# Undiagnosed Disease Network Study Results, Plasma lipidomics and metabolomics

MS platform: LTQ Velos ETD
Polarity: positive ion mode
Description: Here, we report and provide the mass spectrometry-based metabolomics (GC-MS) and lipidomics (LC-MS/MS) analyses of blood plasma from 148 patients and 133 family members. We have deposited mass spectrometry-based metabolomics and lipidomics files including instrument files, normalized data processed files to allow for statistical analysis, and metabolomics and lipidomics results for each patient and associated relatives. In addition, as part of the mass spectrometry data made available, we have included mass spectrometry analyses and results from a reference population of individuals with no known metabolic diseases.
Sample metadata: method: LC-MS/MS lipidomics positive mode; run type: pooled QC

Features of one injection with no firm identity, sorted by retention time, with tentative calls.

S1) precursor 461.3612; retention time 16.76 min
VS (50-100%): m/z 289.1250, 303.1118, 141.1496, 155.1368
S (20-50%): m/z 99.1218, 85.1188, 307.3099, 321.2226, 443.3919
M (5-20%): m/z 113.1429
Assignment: Best ion formula, uncertain: C29H49O4+. This scan alone may not settle the call. Some main peaks are unassigned, so the spectrum may be mixed.

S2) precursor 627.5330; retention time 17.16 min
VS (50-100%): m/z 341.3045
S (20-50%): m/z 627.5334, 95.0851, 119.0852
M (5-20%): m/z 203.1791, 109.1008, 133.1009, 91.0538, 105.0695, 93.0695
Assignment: Best ion formula, uncertain: C41H71O4+.
Peak assignments: m/z 627.5334 C41H71O4+ (precursor); m/z 341.3045 C21H41O3+; m/z 203.1791 C15H23+; m/z 133.1009 C10H13+; m/z 119.0852 C9H11+; m/z 109.1008 C8H13+; m/z 105.0695 C8H9+; m/z 95.0851 C7H11+; m/z 93.0695 C7H9+; m/z 91.0538 C7H7+

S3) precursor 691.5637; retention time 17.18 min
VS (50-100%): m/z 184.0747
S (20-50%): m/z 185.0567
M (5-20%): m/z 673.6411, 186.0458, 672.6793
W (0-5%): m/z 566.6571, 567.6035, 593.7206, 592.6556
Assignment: Likely inorganic or metal-containing ion. This scan alone may not settle the call.

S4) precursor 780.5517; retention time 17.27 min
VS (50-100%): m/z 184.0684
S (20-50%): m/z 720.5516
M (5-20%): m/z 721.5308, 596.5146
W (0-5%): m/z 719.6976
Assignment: Composition C44H79NO8P+; not identified further. Some main peaks are unassigned, so the spectrum may be mixed.

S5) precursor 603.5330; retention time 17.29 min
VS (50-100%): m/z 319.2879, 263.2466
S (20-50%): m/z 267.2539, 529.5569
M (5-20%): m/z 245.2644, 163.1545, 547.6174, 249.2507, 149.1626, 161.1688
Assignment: Best ion formula, uncertain: C39H71O4+. This scan alone may not settle the call.

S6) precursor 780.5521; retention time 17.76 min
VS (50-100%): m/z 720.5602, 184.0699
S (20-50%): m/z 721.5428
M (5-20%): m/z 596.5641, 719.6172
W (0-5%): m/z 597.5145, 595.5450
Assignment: Best ion formula, uncertain: C44H79NO8P+. This scan alone may not settle the call.

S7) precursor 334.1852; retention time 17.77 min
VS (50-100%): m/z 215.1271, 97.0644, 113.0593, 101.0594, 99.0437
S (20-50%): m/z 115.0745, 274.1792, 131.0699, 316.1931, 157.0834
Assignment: Best ion formula, uncertain: C15H28NO7+. This spectrum alone may not be enough to confirm it.
Peak assignments: m/z 215.1271 C11H19O4+ (loss of C4H9NO3); m/z 131.0699 C6H11O3+; m/z 115.0745 C6H11O2+; m/z 113.0593 C6H9O2+; m/z 101.0594 C5H9O2+; m/z 99.0437 C5H7O2+; m/z 97.0644 C6H9O+

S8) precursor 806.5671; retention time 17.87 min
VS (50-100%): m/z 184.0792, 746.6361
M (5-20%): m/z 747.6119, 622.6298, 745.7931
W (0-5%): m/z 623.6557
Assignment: Best ion formula, uncertain: C46H81NO8P+. This scan alone may not settle the call. Some main peaks are unassigned, so the spectrum may be mixed.

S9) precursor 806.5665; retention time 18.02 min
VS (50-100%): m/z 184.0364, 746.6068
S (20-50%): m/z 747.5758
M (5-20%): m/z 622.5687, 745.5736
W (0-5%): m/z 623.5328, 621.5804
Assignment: Likely the lipid PC 38:6 (C46H80NO8P, [M+H]+).
Peak assignments: m/z 184.0364 C4H11NO5P+

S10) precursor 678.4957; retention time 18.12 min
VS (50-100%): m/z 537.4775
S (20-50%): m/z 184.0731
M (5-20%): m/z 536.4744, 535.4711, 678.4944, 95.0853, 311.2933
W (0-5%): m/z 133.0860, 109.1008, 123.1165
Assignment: Best ion formula, uncertain: C36H71NO8P+. The selected precursor is its M+2 isotope peak.

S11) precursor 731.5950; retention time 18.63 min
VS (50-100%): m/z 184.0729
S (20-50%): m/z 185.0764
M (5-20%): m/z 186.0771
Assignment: A weak lead: SM 36:2;O2, C41H81N2O6P, [M+H]+. The selected precursor is its M+2 isotope peak.

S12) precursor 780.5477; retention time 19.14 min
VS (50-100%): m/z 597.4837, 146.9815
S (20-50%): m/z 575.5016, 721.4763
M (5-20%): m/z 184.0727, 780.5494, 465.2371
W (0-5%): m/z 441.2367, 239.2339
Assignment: Ion C42H80NNaO8P+, likely [M+Na]+ of C42H80NO8P; structure open. Class: Glycerophospholipids.
Peak assignments: m/z 780.5494 C42H80NNaO8P+ (precursor); m/z 721.4763 C39H71NaO8P+ (loss of C3H9N); m/z 465.2371 C23H39NaO6P+; m/z 146.9815 C2H5NaO4P+

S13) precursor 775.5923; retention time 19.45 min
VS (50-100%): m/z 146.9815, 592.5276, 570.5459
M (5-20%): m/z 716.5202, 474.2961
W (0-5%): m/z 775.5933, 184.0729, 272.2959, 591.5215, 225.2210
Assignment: Best ion formula, uncertain: C42H84N2O8P+. This scan alone may not settle the call.
Peak assignments: m/z 775.5933 C42H84N2O8P+ (precursor); m/z 716.5202 C39H75NO8P+ (loss of C3H9N); m/z 592.5276 C37H70NO4+ (loss of C5H14NO4P); m/z 570.5459 C35H72NO4+; m/z 474.2961 C24H45NO6P+; m/z 184.0729 C5H15NO4P+

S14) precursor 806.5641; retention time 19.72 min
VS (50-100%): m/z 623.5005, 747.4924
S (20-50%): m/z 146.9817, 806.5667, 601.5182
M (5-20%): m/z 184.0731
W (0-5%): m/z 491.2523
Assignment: Likely the lipid PC 36:3 (C44H82NO8P, [M+Na]+).
Peak assignments: m/z 806.5667 C44H82NNaO8P+ (precursor); m/z 747.4924 C41H73NaO8P+ (loss of C3H9N); m/z 601.5182 C39H69O4+; m/z 146.9817 C2H5NaO4P+

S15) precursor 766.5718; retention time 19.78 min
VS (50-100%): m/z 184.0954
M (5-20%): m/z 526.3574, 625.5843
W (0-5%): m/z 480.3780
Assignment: Best ion formula, uncertain: C44H81NO7P+. This scan alone may not settle the call.
Peak assignments: m/z 184.0954 C9H14NO3+

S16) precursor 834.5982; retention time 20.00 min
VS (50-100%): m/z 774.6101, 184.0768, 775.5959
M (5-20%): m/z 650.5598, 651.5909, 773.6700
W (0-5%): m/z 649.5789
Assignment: Best ion formula, uncertain: C48H85NO8P+. This scan alone may not settle the call.

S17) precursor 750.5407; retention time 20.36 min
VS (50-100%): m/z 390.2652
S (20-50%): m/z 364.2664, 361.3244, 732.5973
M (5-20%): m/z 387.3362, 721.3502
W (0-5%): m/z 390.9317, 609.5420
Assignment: Best ion formula, uncertain: C43H77NO7P+. This scan alone may not settle the call.

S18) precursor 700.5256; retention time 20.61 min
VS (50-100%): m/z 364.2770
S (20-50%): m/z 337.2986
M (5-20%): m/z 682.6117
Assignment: Composition C39H75NO7P+; not identified further. This scan alone may not settle the call.

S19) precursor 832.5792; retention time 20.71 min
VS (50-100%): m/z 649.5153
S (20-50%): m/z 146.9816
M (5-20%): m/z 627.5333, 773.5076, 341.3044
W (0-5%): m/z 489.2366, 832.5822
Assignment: A weak lead: PC 38:4, C46H84NO8P, [M+Na]+.
Peak assignments: m/z 832.5822 C46H84NNaO8P+ (precursor); m/z 773.5076 C43H75NaO8P+ (loss of C3H9N); m/z 489.2366 C25H39NaO6P+; m/z 341.3044 C21H41O3+; m/z 146.9816 C2H5NaO4P+

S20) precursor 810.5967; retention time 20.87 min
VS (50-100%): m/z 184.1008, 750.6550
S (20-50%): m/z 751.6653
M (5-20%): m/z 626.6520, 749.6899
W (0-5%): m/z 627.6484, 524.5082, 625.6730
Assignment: Best ion formula, uncertain: C46H85NO8P+. Some main peaks are unassigned, so the spectrum may be mixed.

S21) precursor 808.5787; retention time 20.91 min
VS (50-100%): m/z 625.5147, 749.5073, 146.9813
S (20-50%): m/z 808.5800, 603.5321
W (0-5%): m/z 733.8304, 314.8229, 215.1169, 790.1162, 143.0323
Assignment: Best ion formula, uncertain: C44H84NNaO8P+. Class: Glycerophospholipids.
Peak assignments: m/z 808.5800 C44H84NNaO8P+ (precursor); m/z 749.5073 C41H75NaO8P+ (loss of C3H9N); m/z 146.9813 C2H5NaO4P+

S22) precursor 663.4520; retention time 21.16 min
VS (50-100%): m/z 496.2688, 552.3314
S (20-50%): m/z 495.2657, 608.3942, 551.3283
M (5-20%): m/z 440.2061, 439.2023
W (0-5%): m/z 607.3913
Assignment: [M+H]+ of C42H63O4P, probably Tris(2,4-di-tert-butylphenyl)phosphate, CC(C)(C)c1ccc(OP(=O)(Oc2ccc(C(C)(C)C)cc2C(C)(C)C)Oc2ccc(C(C)(C)C)cc2C(C)(C)C)c(C(C)(C)C)c1.

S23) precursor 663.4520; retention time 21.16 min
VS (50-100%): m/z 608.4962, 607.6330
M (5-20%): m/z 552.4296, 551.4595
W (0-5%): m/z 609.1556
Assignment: Composition C42H64O4P+; not identified further. This scan alone may not settle the call. Some main peaks are unassigned, so the spectrum may be mixed.

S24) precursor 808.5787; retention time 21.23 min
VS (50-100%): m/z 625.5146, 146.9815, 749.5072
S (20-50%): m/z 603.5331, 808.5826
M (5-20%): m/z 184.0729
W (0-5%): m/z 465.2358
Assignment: Best ion formula, uncertain: C44H84NNaO8P+.
Peak assignments: m/z 808.5826 C44H84NNaO8P+ (precursor); m/z 749.5072 C41H75NaO8P+ (loss of C3H9N); m/z 146.9815 C2H5NaO4P+

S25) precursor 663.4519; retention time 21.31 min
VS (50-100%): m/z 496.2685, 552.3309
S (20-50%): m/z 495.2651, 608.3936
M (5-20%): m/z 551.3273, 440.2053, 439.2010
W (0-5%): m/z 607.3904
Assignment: [M+H]+ of C42H63O4P, probably Tris(2,4-di-tert-butylphenyl)phosphate, CC(C)(C)c1ccc(OP(=O)(Oc2ccc(C(C)(C)C)cc2C(C)(C)C)Oc2ccc(C(C)(C)C)cc2C(C)(C)C)c(C(C)(C)C)c1.

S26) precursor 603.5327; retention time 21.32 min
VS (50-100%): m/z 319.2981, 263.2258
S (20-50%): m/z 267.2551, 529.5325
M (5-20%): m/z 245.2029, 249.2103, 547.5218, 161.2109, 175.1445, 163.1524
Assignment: Best ion formula, uncertain: C39H71O4+.

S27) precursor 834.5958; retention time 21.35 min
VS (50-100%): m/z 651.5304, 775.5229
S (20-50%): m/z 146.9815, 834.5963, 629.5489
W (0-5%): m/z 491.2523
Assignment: Best ion formula, uncertain: C46H86NNaO8P+.
Peak assignments: m/z 834.5963 C46H86NNaO8P+ (precursor); m/z 775.5229 C43H77NaO8P+ (loss of C3H9N); m/z 146.9815 C2H5NaO4P+

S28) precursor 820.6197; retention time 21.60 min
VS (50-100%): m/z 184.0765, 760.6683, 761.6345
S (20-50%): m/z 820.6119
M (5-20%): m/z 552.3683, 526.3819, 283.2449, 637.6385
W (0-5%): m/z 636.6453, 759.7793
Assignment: Best ion formula, uncertain: C48H87NO7P+.

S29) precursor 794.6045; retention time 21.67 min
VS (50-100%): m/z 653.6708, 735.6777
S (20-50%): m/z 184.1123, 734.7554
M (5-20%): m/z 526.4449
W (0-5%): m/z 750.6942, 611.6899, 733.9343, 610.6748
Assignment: Best ion formula, uncertain: C46H85NO7P+. This scan alone may not settle the call. Some main peaks are unassigned, so the spectrum may be mixed.

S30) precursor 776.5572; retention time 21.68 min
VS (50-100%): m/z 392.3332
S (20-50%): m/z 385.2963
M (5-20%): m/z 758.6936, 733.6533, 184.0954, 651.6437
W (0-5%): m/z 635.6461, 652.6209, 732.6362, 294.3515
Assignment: Best ion formula, uncertain: C45H79NO7P+. This scan alone may not settle the call.
